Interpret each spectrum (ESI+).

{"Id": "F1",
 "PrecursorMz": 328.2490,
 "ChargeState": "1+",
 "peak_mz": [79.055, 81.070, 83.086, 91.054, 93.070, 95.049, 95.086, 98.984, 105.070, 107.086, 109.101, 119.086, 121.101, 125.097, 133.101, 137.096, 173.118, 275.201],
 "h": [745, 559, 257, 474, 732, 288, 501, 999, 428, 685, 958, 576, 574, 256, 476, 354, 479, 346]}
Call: Likely formula C18H30O4 ([M+NH4]+, ion C18H34NO4+). Elutes at 278 s.
Peaks:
79.055 = C6H7+
81.070 = C6H9+
83.086 = C6H11+
91.054 = C7H7+
93.070 = C7H9+
95.049 = C6H7O+
95.086 = C7H11+
105.070 = C8H9+
107.086 = C8H11+
109.101 = C8H13+
119.086 = C9H11+
121.101 = C9H13+
125.097 = C8H13O+
133.101 = C10H13+
137.096 = C9H13O+
173.118 = C9H17O3+
275.201 = C18H27O2+ (2 H2O + NH3 lost)

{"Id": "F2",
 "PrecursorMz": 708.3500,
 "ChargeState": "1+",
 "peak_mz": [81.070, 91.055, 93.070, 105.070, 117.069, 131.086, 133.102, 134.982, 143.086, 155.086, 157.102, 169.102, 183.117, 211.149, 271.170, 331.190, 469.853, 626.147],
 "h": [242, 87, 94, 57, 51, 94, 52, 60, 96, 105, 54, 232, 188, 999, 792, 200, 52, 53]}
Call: Low-mass fragments fit 169.102 C13H13+, 157.102 C12H13+, 155.086 C12H11+, 143.086 C11H11+, 133.102 C10H13+, 131.086 C10H11+, 105.070 C8H9+, 93.070 C7H9+, 91.055 C7H7+, 81.070 C6H9+. Tentative formulas, best first: C38H50N3O10+ (87% of fragment height). Elutes at 289 s.

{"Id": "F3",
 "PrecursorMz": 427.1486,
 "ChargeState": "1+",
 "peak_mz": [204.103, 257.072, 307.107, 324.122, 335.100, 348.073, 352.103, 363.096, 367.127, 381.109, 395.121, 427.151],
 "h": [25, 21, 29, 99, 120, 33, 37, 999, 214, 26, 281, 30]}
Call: Ion formula probably C20H24N2NaO7+. This ion alone may not settle the call. Elutes at 274 s.
Peaks:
335.100 = C17H16N2NaO4+ (C3H8O3 lost)
367.127 = C18H20N2NaO5+ (C2H4O2 lost)
395.121 = C19H20N2NaO6+ (CH4O lost)
427.151 = C20H24N2NaO7+ (precursor)

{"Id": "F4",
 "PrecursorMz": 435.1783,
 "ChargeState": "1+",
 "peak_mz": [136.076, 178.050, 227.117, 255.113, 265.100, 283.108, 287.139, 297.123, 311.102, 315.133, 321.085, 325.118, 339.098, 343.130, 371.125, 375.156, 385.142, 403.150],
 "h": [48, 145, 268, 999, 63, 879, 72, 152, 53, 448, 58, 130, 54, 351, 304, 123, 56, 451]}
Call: Ion formula probably C21H27N2O8+. Elutes at 221 s.
Peaks:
136.076 = C8H10NO+
178.050 = C9H8NO3+
227.117 = C14H15N2O+
255.113 = C15H15N2O2+
283.108 = C16H15N2O3+
287.139 = C16H19N2O3+
297.123 = C17H17N2O3+
315.133 = C14H21NO7+•
325.118 = C18H17N2O4+
339.098 = C18H15N2O5+ (C3H12O3 lost)
343.130 = C18H19N2O5+ (C3H8O3 lost)
371.125 = C19H19N2O6+ (C2H8O2 lost)
375.156 = C19H23N2O6+ (C2H4O2 lost)
403.150 = C20H23N2O7+ (CH4O lost)

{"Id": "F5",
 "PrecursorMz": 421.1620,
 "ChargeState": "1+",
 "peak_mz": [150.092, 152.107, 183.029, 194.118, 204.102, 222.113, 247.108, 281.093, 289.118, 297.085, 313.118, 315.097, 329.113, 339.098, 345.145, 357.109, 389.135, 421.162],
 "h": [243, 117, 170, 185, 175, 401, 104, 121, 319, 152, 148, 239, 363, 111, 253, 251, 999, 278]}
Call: Neutral losses: CH4O to 389.135, C5H8O4 to 289.118. Tentative formulas, best first: C20H25N2O8+ (96% of fragment height). The first would be C20H24N2O8 as [M+H]+. Assuming C20H25N2O8+: peaks explained: 389.135 C19H21N2O7+, 357.109 C18H17N2O6+, 345.145 C18H21N2O5+, 339.098 C18H15N2O5+, 329.113 C17H17N2O5+, 315.097 C16H15N2O5+, 313.118 C17H17N2O4+, 289.118 C15H17N2O4+, 247.108 C13H15N2O3+, 222.113 C12H16NO3+, 204.102 C12H14NO2+, 194.118 C11H16NO2+, 183.029 C8H7O5+, 152.107 C9H14NO+, 150.092 C9H12NO+. Elutes at 232 s.

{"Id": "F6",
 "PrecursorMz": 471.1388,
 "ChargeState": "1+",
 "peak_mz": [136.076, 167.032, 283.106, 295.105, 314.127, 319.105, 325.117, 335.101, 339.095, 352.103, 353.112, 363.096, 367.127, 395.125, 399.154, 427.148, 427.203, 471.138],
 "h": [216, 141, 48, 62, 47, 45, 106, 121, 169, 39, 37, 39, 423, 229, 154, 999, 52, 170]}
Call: Neutral losses: CO2 to 427.148, C5H8O4 to 339.095. Low-mass fragments fit 136.076 C8H10NO+. Tentative formulas, best first: C21H24N2NaO9+ (97% of fragment height). Elutes at 243 s.

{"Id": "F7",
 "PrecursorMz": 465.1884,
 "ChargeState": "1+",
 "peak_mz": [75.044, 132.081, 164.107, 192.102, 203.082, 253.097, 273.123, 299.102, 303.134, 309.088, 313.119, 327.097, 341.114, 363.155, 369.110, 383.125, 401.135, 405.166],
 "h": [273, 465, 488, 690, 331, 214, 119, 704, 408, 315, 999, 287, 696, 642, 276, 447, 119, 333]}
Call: Reads as metal adduct ion. Elutes at 266 s.

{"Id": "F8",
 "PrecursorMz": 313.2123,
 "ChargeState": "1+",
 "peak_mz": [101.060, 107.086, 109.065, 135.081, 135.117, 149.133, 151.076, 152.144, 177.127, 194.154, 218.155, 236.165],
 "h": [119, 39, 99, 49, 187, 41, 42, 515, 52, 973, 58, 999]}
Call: Tentative formulas, best first: C16H29N2O4+ (94% of fragment height). The first would be C16H28N2O4 as [M+H]+. Assuming C16H29N2O4+: assigned ions: 236.165 C14H22NO2+, 218.155 C14H20NO+, 194.154 C12H20NO+, 177.127 C12H17O+, 152.144 C10H18N+, 151.076 C9H11O2+, 149.133 C11H17+, 135.117 C10H15+, 135.081 C9H11O+, 109.065 C7H9O+, 101.060 C5H9O2+. Elutes at 243 s.

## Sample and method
Sample origin: Cucumis melo (melon)
Mass spectrometer: Q Exactive
Sample: material: leaves; treatment: co-inoculation Pseudomonas chlororaphis 1606 + Bacillus subtilis 3610; time: 5 days
Project: bacterized leaves
MassIVE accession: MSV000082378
